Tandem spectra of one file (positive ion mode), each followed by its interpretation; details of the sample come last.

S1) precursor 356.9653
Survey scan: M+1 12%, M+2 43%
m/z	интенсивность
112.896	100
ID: Reads as inorganic or metal-containing ion. Estimated probability 0.65. RT = 2.5 min CE 35.

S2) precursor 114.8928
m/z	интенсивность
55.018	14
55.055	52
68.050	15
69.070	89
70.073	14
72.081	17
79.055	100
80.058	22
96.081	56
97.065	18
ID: No formula scored well. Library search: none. The spectrum may be mixed. RT = 2.5 min CE 35.

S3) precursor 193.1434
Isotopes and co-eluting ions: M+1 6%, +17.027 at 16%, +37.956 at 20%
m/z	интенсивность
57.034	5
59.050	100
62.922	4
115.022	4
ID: Likely formula C9H20O4 ([M+H]+, ion C9H21O4+). Estimated probability 0.72. RT = 2.5 min CE 35.
Structure candidates for C9H20O4 [M+H]+, most likely first: 2-[2-(2-hydroxypropoxy)propoxy]propan-1-ol, CC(O)COC(C)COC(C)CO, p=0.30 | 3-[3-(3-hydroxypropoxy)propoxy]propan-1-ol, OCCCOCCCOCCCO, p=0.10 | CC(CO)OCCCOCCCO (in silico), p=0.03 | none of these, p=0.57
Peaks: 59.050: C3H7O+ | 57.034: C3H5O+

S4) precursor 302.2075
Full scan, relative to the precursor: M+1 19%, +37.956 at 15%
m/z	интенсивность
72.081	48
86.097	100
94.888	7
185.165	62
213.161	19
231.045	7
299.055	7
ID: Tentatively Ile-Val-Ala, CCC(C)C(N)C(=O)NC(C(=O)NC(C)C(=O)O)C(C)C or a related isomer (C14H27N3O4, [M+H]+). Estimated probability 0.51. RT = 2.5 min CE 35.
Structure candidates for C14H27N3O4 [M+H]+, most likely first: Ile-Val-Ala, CCC(C)C(N)C(=O)NC(C(=O)NC(C)C(=O)O)C(C)C, p=0.24 | Val-Ile-Ala, CCC(C)C(NC(=O)C(N)C(C)C)C(=O)NC(C)C(=O)O, p=0.04 | Leu-Val-Ala, CC(C)CC(N)C(=O)NC(C(=O)NC(C)C(=O)O)C(C)C, p=0.03 | none of these, p=0.69
Peaks: 213.161: C11H21N2O2+ | 185.165: C10H21N2O+ | 86.097: C5H12N+ | 72.081: C4H10N+

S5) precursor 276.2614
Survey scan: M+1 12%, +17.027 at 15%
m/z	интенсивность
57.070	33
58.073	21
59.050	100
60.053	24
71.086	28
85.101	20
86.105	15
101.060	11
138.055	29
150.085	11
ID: Likely formula C16H34O3 ([M+H]+, ion C16H35O3+). What was isolated is the M+1 isotope of that ion. Estimated probability 0.91. RT = 2.5 min CE 35.

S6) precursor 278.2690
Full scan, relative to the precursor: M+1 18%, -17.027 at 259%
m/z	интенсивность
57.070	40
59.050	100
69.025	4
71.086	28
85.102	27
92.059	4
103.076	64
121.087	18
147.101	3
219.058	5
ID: Tentatively 1-[2-(2-methoxyethoxy)ethoxy]decane, CCCCCCCCCCOCCOCCOC or a related isomer (C15H32O3, [M+NH4]+). Likely class: Organooxygen compounds. Estimated probability 0.52. RT = 2.5 min CE 35.
Structure candidates for C15H32O3 [M+NH4]+, most likely first: 1-[2-(2-methoxyethoxy)ethoxy]decane, CCCCCCCCCCOCCOCCOC, p=0.52 | 2-(1-decoxypropan-2-yloxy)ethanol, CCCCCCCCCCOCC(C)OCCO, p=0.04 | none of these, p=0.44
Peaks: 121.087: C5H13O3+ | 103.076: C5H11O2+ | 85.102: C6H13+ | 71.086: C5H11+ | 59.050: C3H7O+ | 57.070: C4H9+

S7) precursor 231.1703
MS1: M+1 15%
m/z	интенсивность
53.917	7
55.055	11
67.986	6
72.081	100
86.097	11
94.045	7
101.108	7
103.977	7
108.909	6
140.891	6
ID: Tentatively Valylleucine, CC(C)CC(NC(=O)C(N)C(C)C)C(=O)O or a related isomer (C11H22N2O3, [M+H]+). Likely class: Carboxylic acids and derivatives. This scan alone may not settle the call. Estimated probability 0.56. RT = 2.5 min CE 35.
Structure candidates for C11H22N2O3 [M+H]+, most likely first: Valylleucine, CC(C)CC(NC(=O)C(N)C(C)C)C(=O)O, p=0.56 | ValylIsoleucine, CCC(C)C(NC(=O)C(N)C(C)C)C(=O)O, p=0.04 | none of these, p=0.40
Peaks: 101.108: C5H13N2+ | 86.097: C5H12N+ | 72.081: C4H10N+ | 55.055: C4H7+

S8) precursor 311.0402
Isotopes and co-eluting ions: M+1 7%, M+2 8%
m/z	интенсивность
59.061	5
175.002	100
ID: Best ion formula, uncertain: C10H8KN8O2+. Another ion of the same compound would help confirm this. Estimated probability 0.85. RT = 2.5 min CE 35.
Peaks: 175.002: C5H4KN4O+

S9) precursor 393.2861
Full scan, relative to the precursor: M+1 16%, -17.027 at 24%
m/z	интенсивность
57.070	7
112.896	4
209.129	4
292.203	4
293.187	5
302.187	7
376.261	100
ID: Tentatively CC(C)(C)C(=O)Nc1cc(NC(=O)C(C)(C)C)cc(NC(=O)C(C)(C)C)c1 or a related isomer (C21H33N3O3, [M+NH4]+). Likely class: Benzene and substituted derivatives. Estimated probability 0.51. RT = 2.5 min CE 35.
Structure candidates for C21H33N3O3 [M+NH4]+, most likely first: CC(C)(C)C(=O)Nc1cc(NC(=O)C(C)(C)C)cc(NC(=O)C(C)(C)C)c1, p=0.36 | none of these, p=0.64
Peaks: 376.261: C21H34N3O3+ | 293.187: C16H25N2O3+ | 292.203: C16H26N3O2+ | 57.070: C4H9+

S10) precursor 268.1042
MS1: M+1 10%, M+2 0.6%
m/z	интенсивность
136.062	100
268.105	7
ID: [M+H]+ of C10H13N5O4, probably Adenosine, Nc1ncnc2c1ncn2C1OC(CO)C(O)C1O. This scan alone may not settle the call. Estimated probability 0.73. RT = 2.6 min CE 35.
Structure candidates for C10H13N5O4 [M+H]+, most likely first: Adenosine, Nc1ncnc2c1ncn2C1OC(CO)C(O)C1O, p=0.73 | none of these, p=0.27
Peaks: 268.105: precursor | 136.062: C5H6N5+ protonated adenine

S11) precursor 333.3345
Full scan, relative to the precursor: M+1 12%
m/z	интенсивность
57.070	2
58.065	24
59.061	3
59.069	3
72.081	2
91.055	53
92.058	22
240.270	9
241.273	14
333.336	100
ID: Likely Benzyl-dimethyl-tetradecylammonium, CCCCCCCCCCCCCC[N+](C)(C)Cc1ccccc1 or a close isomer (C23H42N, [M]+). Likely class: Benzene and substituted derivatives. What was isolated is the M+1 isotope of that ion. Estimated probability 0.79. RT = 2.6 min CE 35.

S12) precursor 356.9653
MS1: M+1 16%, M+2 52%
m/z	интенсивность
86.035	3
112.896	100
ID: Reads as inorganic or metal-containing ion. Estimated probability 0.65. RT = 2.6 min CE 35.

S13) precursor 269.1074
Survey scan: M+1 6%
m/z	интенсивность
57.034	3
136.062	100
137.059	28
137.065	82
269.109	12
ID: [M+H]+ of C10H13N5O4, probably Adenosine, Nc1ncnc2c1ncn2C1OC(CO)C(O)C1O. What was isolated is the M+1 isotope of that ion. Estimated probability 0.73. RT = 2.6 min CE 35.

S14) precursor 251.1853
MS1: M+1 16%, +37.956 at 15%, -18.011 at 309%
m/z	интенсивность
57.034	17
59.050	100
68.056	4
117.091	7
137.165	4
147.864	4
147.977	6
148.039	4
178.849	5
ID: Tentatively Tetrapropylene glycol, CC(O)COC(C)COC(C)COC(C)CO or a related isomer (C12H26O5, [M+H]+). Likely class: Organooxygen compounds. Estimated probability 0.51. RT = 2.6 min CE 35.
Structure candidates for C12H26O5 [M+H]+, most likely first: Tetrapropylene glycol, CC(O)COC(C)COC(C)COC(C)CO, p=0.38 | CC(O)COCC(C)OC(C)COCC(C)O, p=0.07 | 1-[2-[2-(2-hydroxypropoxy)propoxy]propoxy]propan-2-ol, CC(O)COCC(C)OCC(C)OCC(C)O, p=0.06 | 3-[3-[3-(3-hydroxypropoxy)propoxy]propoxy]propan-1-ol, OCCCOCCCOCCCOCCCO, p=0.04 | none of these, p=0.45
Peaks: 117.091: C6H13O2+ | 59.050: C3H7O+ | 57.034: C3H5O+

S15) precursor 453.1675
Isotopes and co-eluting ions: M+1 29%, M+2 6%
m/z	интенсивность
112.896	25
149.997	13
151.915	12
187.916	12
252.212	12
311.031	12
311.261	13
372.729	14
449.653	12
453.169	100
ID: Best ion formula, uncertain: C24H30KO6+. Another ion of the same compound would help confirm this. RT = 2.6 min CE 35.

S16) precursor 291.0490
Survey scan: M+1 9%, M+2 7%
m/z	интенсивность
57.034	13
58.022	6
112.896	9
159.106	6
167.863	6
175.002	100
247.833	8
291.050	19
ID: Formula candidates: C8H12N4O6P+ (score 0.29, explains 51%). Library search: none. RT = 2.6 min CE 35.

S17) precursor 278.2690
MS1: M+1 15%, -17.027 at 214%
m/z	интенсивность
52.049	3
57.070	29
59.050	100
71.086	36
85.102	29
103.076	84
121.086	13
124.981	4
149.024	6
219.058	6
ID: Tentatively 1-[2-(2-methoxyethoxy)ethoxy]decane, CCCCCCCCCCOCCOCCOC or a related isomer (C15H32O3, [M+NH4]+). Likely class: Organooxygen compounds. Estimated probability 0.52. RT = 2.6 min CE 35.
Structure candidates for C15H32O3 [M+NH4]+, most likely first: 1-[2-(2-methoxyethoxy)ethoxy]decane, CCCCCCCCCCOCCOCCOC, p=0.52 | 2-(1-decoxypropan-2-yloxy)ethanol, CCCCCCCCCCOCC(C)OCCO, p=0.04 | none of these, p=0.44
Peaks: 121.086: C5H13O3+ | 103.076: C5H11O2+ | 85.102: C6H13+ | 71.086: C5H11+ | 59.050: C3H7O+ | 57.070: C4H9+

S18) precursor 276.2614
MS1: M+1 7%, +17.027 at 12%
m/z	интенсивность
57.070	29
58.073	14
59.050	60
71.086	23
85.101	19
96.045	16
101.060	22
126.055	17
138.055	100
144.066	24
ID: Ion formula C16H35O3+; adduct and structure open. What was isolated is the M+1 isotope of that ion. RT = 2.6 min CE 35.

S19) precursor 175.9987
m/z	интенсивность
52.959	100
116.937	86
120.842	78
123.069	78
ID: Reads as inorganic or metal-containing ion. Estimated probability 0.65. The spectrum may be mixed. RT = 2.6 min CE 35.

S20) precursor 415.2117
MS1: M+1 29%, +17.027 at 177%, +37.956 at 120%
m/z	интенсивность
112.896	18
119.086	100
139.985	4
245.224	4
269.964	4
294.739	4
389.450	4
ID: Best ion formula, uncertain: C24H31O6+. Estimated probability 0.85. RT = 2.6 min CE 35.
Structure candidates, most likely first: Schizandrin, COc1cc2c(c(OC)c1OC)-c1c(cc(OC)c(OC)c1OC)CC(C)(O)C(C)C2 as [M+H-H2O]+, p=0.35 | Dimethyldibenzylidene sorbitol, Cc1ccc(C2OC3COC(c4ccc(C)c(C)c4)OC3C(C(O)CO)O2)cc1C as [M+H]+, p=0.08 | CCc1ccc(C2OC3COC(c4ccc(CC)cc4)OC3C(C(O)CO)O2)cc1 as [M+H]+, p=0.03 | none of these, p=0.54
Peaks: 119.086: C9H11+

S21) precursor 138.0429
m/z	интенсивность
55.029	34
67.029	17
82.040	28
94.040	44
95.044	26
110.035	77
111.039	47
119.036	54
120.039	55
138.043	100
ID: No formula scored well. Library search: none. The spectrum may be mixed. RT = 2.6 min CE 35.

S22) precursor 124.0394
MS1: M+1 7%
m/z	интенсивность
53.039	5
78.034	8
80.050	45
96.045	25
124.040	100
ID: Likely nicotinic acid, O=C(O)c1cccnc1 or a close isomer (C6H5NO2, [M+H]+). Likely class: Pyridines and derivatives. Estimated probability 0.74. RT = 2.6 min CE 35.
Structure candidates for C6H5NO2 [M+H]+, most likely first: nicotinic acid, O=C(O)c1cccnc1, p=0.48 | Isonicotinic acid, O=C(O)c1ccncc1, p=0.07 | 1,4-dihydrofuro[3,4-b]pyrrol-6-one, O=C1OCc2cc[nH]c21, p=0.03 | none of these, p=0.42
Peaks: 124.040: precursor | 96.045: C5H6NO+ | 80.050: C5H6N+ | 78.034: C5H4N+ | 53.039: C4H5+

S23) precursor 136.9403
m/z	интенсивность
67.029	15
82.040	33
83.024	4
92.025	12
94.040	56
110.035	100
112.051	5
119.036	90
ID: No formula scored well. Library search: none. The spectrum may be mixed. RT = 2.6 min CE 35.

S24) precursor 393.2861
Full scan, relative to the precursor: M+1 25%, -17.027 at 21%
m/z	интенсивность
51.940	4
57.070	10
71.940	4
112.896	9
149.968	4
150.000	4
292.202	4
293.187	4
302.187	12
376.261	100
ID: Tentatively CC(C)(C)C(=O)Nc1cc(NC(=O)C(C)(C)C)cc(NC(=O)C(C)(C)C)c1 (C21H33N3O3, [M+NH4]+). Likely class: Benzene and substituted derivatives. This scan alone may not settle the call. Estimated probability 0.55. RT = 2.6 min CE 35.
Structure candidates for C21H33N3O3 [M+NH4]+, most likely first: CC(C)(C)C(=O)Nc1cc(NC(=O)C(C)(C)C)cc(NC(=O)C(C)(C)C)c1, p=0.55 | none of these, p=0.45
Peaks: 376.261: C21H34N3O3+ | 293.187: C16H25N2O3+ | 292.202: C16H26N3O2+ | 57.070: C4H9+

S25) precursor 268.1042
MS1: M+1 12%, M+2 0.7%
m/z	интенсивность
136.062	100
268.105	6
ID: [M+H]+ of C10H13N5O4, probably Adenosine, Nc1ncnc2c1ncn2C1OC(CO)C(O)C1O. This scan alone may not settle the call. Estimated probability 0.73. RT = 2.6 min CE 35.
Structure candidates for C10H13N5O4 [M+H]+, most likely first: Adenosine, Nc1ncnc2c1ncn2C1OC(CO)C(O)C1O, p=0.73 | none of these, p=0.27
Peaks: 268.105: precursor | 136.062: C5H6N5+ protonated adenine

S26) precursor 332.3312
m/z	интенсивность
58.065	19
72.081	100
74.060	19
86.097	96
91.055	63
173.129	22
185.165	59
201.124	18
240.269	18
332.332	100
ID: Tentatively Benzyl-dimethyl-tetradecylammonium, CCCCCCCCCCCCCC[N+](C)(C)Cc1ccccc1 or a related isomer (C23H42N, [M]+). Likely class: Benzene and substituted derivatives. This scan alone may not settle the call. Estimated probability 0.57. The spectrum may be mixed. RT = 2.6 min CE 35.
Structure candidates for C23H42N [M]+, most likely first: Benzyl-dimethyl-tetradecylammonium, CCCCCCCCCCCCCC[N+](C)(C)Cc1ccccc1, p=0.57 | none of these, p=0.43
Peaks: 332.332: precursor | 240.269: C16H34N+ | 91.055: C7H7+ | 86.097: C5H12N+ | 72.081: C4H10N+ | 58.065: C3H8N+

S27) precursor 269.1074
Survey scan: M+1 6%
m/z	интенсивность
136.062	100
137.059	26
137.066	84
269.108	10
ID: [M+H]+ of C10H13N5O4, probably Adenosine, Nc1ncnc2c1ncn2C1OC(CO)C(O)C1O. What was isolated is the M+1 isotope of that ion. Estimated probability 0.73. RT = 2.6 min CE 35.

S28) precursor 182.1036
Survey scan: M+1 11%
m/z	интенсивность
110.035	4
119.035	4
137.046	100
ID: Best ion formula, uncertain: C7H12N5O+. Estimated probability 0.68. RT = 2.6 min CE 35.
Peaks: 137.046: C5H5N4O+

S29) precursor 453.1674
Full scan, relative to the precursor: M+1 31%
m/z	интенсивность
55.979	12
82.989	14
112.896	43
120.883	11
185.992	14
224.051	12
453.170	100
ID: Best ion formula, uncertain: C24H30KO6+. Another ion of the same compound would help confirm this. RT = 2.7 min CE 35.

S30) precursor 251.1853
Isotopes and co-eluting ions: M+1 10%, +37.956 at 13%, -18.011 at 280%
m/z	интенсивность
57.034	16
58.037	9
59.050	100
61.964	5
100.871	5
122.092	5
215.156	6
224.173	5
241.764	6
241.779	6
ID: Tentatively Tetrapropylene glycol, CC(O)COC(C)COC(C)COC(C)CO (C12H26O5, [M+H]+). Likely class: Organooxygen compounds. Estimated probability 0.65. RT = 2.7 min CE 35.
Structure candidates for C12H26O5 [M+H]+, most likely first: Tetrapropylene glycol, CC(O)COC(C)COC(C)COC(C)CO, p=0.65 | CC(O)COC(C)COCC(C)OCC(C)O, p=0.03 | none of these, p=0.32
Peaks: 59.050: C3H7O+ | 57.034: C3H5O+

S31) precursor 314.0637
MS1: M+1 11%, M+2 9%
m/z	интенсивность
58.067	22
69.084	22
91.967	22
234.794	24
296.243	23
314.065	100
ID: Ion formula C11H17KNO7+; adduct and structure open. Another ion of the same compound would help confirm this. RT = 2.7 min CE 35.

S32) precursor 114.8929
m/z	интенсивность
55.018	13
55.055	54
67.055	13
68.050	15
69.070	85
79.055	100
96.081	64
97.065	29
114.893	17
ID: No formula scored well. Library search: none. The spectrum may be mixed. RT = 2.7 min CE 35.

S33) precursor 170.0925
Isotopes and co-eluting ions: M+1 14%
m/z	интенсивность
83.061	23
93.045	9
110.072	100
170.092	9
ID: Tentatively Histidine methyl ester, COC(=O)C(N)Cc1c[nH]cn1 (C7H11N3O2, [M+H]+). Likely class: Carboxylic acids and derivatives. Estimated probability 0.56. RT = 2.7 min CE 35.
Structure candidates for C7H11N3O2 [M+H]+, most likely first: Histidine methyl ester, COC(=O)C(N)Cc1c[nH]cn1, p=0.56 | none of these, p=0.44
Peaks: 170.092: precursor | 110.072: C5H8N3+ | 93.045: C5H5N2+ | 83.061: C4H7N2+

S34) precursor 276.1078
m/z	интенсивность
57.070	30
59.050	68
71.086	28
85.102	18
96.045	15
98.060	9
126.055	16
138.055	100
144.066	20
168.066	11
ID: [M+H-H2O]+ of C11H19NO8, probably N-Acetylmuramic Acid, CC(=O)NC1C(O)OC(CO)C(O)C1OC(C)C(=O)O. Likely class: Organooxygen compounds. Estimated probability 0.80. The spectrum may be mixed. RT = 2.7 min CE 35.
Structure candidates, most likely first: N-Acetylmuramic Acid, CC(=O)NC1C(O)OC(CO)C(O)C1OC(C)C(=O)O as [M+H-H2O]+, p=0.87 | CC(=O)NC1C2COC(O2)C(O)C1OC(C)C(=O)O as [M+H]+, p=0.03 | none of these, p=0.10
Peaks: 168.066: C8H10NO3+ | 144.066: C6H10NO3+ | 138.055: C7H8NO2+ | 126.055: C6H8NO2+ | 98.060: C5H8NO+ | 96.045: C5H6NO+ | 85.102: C6H13+ | 71.086: C5H11+ | 59.050: C3H7O+ | 57.070: C4H9+

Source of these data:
Sample origin: Vibrio cholerae
MS platform: Thermo Fusion Orbitrap
Method: hilic pos
Strain: N16961 background
Material: bacterial cells
Sample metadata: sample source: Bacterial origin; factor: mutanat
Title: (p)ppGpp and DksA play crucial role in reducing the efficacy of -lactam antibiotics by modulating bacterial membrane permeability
